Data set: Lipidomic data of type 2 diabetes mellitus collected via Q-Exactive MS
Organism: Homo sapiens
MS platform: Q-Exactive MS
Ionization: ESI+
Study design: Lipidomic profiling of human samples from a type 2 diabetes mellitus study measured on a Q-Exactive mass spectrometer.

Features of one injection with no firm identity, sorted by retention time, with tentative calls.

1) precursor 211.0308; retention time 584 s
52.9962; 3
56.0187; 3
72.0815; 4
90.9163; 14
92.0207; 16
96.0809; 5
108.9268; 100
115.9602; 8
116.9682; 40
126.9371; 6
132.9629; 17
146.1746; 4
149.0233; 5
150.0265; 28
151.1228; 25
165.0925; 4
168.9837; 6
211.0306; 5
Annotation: Reads as inorganic or metal-containing ion. (p = 0.80)

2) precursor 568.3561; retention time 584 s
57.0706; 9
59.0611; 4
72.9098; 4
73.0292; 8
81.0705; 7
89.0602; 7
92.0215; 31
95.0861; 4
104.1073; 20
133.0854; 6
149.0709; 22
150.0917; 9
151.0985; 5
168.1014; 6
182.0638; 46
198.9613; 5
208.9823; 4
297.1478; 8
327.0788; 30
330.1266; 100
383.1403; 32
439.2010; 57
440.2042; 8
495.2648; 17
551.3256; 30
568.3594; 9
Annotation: Ion formula probably C34H51NO4P+. This scan alone may not settle the call.

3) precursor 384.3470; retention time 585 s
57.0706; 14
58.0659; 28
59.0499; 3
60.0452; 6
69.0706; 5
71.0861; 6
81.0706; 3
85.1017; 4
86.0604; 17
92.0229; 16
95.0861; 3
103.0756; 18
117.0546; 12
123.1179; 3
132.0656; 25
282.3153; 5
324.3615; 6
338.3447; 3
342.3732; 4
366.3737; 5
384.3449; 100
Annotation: Low-mass fragments fit 132.0656 C5H10NO3+, 117.0546 C5H9O3+, 103.0756 C5H11O2+, 95.0861 C7H11+, 86.0604 C4H8NO+, 85.1017 C6H13+, 81.0706 C6H9+, 71.0861 C5H11+, 69.0706 C5H9+, 57.0706 C4H9+.
